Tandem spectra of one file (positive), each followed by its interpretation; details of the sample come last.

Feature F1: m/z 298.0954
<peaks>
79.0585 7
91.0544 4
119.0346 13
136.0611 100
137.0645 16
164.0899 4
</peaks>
Likely 5'-methylthioadenosine, CSCC1OC(n2cnc3c(N)ncnc32)C(O)C1O (C11H15N5O3S, [M+H]+). Estimated probability 0.73. RT = 2.5 min.
Possible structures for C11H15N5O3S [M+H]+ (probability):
  5'-methylthioadenosine, CSCC1OC(n2cnc3c(N)ncnc32)C(O)C1O (0.73)
  none of these (0.27)
Fragment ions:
  136.0611: C5H6N5+ protonated adenine
  119.0346: C5H3N4+ (C6H13NO3S lost)
  91.0544: C7H7+

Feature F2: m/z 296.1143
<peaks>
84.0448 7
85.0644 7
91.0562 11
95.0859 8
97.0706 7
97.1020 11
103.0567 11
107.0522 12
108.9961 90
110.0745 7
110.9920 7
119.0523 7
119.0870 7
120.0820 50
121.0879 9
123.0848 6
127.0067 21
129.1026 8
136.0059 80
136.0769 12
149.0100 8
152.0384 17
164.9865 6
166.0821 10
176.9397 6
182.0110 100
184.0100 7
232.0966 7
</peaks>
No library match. Candidate ion formulas, none certain: C11H22NO6S+ 0.36. Fragments with one fitting formula: 136.0769 C8H10NO+, 120.0820 C8H10N+, 119.0870 C9H11+, 97.1020 C7H13+, 95.0859 C7H11+, 84.0448 C4H6NO+. Often a marker: 120.0820 (phenylalanine immonium); isomers are possible. RT = 2.7 min

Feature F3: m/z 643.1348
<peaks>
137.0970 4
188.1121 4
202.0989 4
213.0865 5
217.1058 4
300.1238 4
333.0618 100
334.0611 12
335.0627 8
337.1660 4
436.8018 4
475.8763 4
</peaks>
Best ion formula, uncertain: C24H28N8NaO8S2+. Estimated probability 0.79. RT = 4.3 min.
Fragment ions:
  137.0970: C9H13O+

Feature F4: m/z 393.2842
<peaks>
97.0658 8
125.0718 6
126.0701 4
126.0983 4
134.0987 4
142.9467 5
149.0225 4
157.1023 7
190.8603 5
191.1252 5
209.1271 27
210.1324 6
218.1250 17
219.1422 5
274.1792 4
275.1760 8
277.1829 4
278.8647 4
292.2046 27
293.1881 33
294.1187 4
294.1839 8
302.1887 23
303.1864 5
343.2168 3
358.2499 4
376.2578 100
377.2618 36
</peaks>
Tentatively CC(C)(C)C(=O)Nc1cc(NC(=O)C(C)(C)C)cc(NC(=O)C(C)(C)C)c1 (C21H33N3O3, [M+NH4]+). Estimated probability 0.64. RT = 5.8 min.
Possible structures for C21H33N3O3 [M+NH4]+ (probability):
  CC(C)(C)C(=O)Nc1cc(NC(=O)C(C)(C)C)cc(NC(=O)C(C)(C)C)c1 (0.64)
  N-[3,5-bis(2-methylbutanoylamino)phenyl]-2-methylbutanamide, CCC(C)C(=O)Nc1cc(NC(=O)C(C)CC)cc(NC(=O)C(C)CC)c1 (0.05)
  none of these (0.31)
Fragment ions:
  376.2578: C21H34N3O3+ (NH3 lost)
  302.1887: C19H26O3+•
  294.1839: C15H24N3O3+ (C6H13N lost)
  293.1881: C16H25N2O3+ (C5H12N2 lost)
  275.1760: C16H23N2O2+ (C5H14N2O lost)
  157.1023: C12H13+
  125.0718: C6H9N2O+
  97.0658: C6H9O+

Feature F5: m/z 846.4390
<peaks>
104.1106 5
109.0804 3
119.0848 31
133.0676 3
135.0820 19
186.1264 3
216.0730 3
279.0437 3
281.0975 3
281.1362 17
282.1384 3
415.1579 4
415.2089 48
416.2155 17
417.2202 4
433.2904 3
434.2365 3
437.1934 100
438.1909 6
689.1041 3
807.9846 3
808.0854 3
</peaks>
Best ion formula, uncertain: C48H64NO12+. This ion alone may not settle the call. Estimated probability 0.65. RT = 6.0 min.
Fragment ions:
  438.1909: C25H28NO6+
  437.1934: C33H25O+
  416.2155: C16H34NO11+
  415.2089: C31H27O+
  135.0820: C9H11O+
  119.0848: C9H11+

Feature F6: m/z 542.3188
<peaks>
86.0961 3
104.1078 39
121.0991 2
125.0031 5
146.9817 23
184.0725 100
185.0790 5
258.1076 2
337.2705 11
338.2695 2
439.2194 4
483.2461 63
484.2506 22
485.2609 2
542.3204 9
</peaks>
Best ion formula, uncertain: C26H50NNaO7P+. Estimated probability 0.87. RT = 6.4 min.
Fragment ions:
  542.3204: precursor
  483.2461: C23H41NaO7P+ (C3H9N lost)
  337.2705: C19H38NaO3+
  185.0790: C7H14NaO4+
  146.9817: C2H5NaO4P+
  104.1078: C5H14NO+

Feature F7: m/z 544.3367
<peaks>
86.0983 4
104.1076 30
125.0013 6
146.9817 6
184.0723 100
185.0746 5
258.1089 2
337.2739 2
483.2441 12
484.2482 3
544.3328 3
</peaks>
Likely the lipid LPC 20:4 (C28H50NO7P, [M+H]+). Estimated probability 0.88. RT = 6.4 min.
Fragment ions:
  125.0013: C2H6O4P+
  104.1076: C5H14NO+

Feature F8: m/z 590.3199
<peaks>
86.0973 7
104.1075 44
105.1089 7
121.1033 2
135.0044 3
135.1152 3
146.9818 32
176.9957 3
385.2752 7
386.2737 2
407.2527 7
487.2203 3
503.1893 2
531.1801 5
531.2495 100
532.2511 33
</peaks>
Tentatively the lipid LPC 22:6 (C30H50NO7P, [M+Na]+). Estimated probability 0.61. RT = 6.4 min.
Fragment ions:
  531.2495: C27H41NaO7P+ (C3H9N lost)
  146.9818: C2H5NaO4P+
  104.1075: C5H14NO+
  86.0973: C5H12N+

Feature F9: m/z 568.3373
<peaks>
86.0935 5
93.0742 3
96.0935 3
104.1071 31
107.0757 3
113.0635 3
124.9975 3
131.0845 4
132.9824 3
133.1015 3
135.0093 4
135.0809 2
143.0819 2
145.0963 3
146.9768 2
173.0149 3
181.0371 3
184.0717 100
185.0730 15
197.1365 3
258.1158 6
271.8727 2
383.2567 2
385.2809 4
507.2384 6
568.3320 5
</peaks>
Composition C30H51NO7P+; not identified further. A better scan would help confirm this. RT = 6.5 min

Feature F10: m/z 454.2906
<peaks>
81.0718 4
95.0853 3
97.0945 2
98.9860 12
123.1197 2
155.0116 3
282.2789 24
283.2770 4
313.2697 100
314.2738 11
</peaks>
Composition C21H45NO7P+; not identified further. A better scan would help confirm this. RT = 6.5 min

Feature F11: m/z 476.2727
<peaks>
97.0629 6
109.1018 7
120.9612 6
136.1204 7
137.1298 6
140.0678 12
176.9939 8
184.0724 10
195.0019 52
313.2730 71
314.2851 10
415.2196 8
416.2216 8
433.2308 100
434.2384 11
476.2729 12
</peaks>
Tentatively the lipid LPE 16:0 (C21H44NO7P, [M+Na]+). Estimated probability 0.58. RT = 6.5 min.
Fragment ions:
  476.2729: precursor
  433.2308: C19H39NaO7P+ (C2H5N lost)
  416.2216: C18H36NNaO6P+ (C3H8O lost)
  313.2730: C19H37O3+ (C2H7NNaO4P lost)
  140.0678: C5H11NNaO2+
  109.1018: C8H13+
  97.0629: C4H10NaO+

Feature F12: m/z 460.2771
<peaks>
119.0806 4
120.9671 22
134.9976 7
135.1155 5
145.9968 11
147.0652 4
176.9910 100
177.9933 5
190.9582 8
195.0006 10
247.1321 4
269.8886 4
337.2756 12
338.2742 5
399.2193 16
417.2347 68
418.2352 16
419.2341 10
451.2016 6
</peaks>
Composition C21H44NNaO6P+; not identified further. A better scan would help confirm this. RT = 6.7 min

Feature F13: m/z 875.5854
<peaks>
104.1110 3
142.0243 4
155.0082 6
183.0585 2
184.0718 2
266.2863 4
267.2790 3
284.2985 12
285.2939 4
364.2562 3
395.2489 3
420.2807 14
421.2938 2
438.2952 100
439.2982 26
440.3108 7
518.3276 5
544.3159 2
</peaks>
Tentatively the lipid LPE O-16:1 (C21H44NO6P, [2M+H]+). This ion alone may not settle the call. Estimated probability 0.51. RT = 6.7 min.
Fragment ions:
  155.0082: C5H3N2O4+

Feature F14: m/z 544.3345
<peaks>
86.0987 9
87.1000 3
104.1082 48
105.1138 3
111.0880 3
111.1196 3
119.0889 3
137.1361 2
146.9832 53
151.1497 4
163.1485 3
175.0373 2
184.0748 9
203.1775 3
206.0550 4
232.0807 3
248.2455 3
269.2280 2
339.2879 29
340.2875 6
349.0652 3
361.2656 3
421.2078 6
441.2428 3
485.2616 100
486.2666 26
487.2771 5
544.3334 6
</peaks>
C26H52NNaO7P+; most likely C26H52NO7P as [M+Na]+. No structure assigned. Estimated probability 0.93. RT = 6.7 min.
Fragment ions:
  544.3334: precursor
  485.2616: C23H43NaO7P+ (C3H9N lost)
  151.1497: C11H19+
  146.9832: C2H5NaO4P+
  104.1082: C5H14NO+

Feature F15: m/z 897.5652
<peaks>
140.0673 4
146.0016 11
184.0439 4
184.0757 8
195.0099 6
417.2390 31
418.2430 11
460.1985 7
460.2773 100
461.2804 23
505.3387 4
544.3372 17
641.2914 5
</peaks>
Tentatively the lipid LPE O-16:1 (C21H44NO6P, [2M+Na]+). This ion alone may not settle the call. Estimated probability 0.54. RT = 6.7 min.
Fragment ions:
  641.2914: C25H52N2NaO11P2+
  146.0016: C4H5NO3P+

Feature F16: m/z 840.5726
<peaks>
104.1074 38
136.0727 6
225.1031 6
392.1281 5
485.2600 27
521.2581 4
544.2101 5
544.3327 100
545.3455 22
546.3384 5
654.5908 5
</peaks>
Best ion formula, uncertain: C46H83NO10P+. RT = 6.8 min

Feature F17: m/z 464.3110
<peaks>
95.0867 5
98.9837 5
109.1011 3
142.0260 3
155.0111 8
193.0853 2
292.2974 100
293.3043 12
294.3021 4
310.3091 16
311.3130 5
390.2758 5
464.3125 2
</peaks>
Composition C23H47NO6P+; not identified further. A better scan would help confirm this. RT = 6.9 min

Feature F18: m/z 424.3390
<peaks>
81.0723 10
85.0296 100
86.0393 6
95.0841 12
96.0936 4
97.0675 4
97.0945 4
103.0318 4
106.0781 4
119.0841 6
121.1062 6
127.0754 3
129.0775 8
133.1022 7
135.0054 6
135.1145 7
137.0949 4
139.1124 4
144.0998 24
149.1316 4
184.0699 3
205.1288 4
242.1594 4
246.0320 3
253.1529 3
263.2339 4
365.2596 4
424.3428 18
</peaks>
Composition C25H46NO4+; not identified further. A better scan would help confirm this. Estimated probability 0.98. RT = 7.0 min.
Fragment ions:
  424.3428: precursor
  133.1022: C10H13+
  85.0296: C4H5O2+

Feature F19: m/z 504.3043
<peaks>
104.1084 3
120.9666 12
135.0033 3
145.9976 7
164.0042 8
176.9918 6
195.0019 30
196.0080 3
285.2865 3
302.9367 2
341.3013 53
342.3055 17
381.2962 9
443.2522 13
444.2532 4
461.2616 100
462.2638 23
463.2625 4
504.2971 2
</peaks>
Composition C23H48NNaO7P+; not identified further. A better scan would help confirm this. RT = 7.2 min

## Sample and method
Organism: Mus musculus
Instrument: maXis 4G
This injection: extract: methanol-water (7:3); material: esophagus; treatment: glycocholic acid gavage
Project: Bile acids gavage experiment
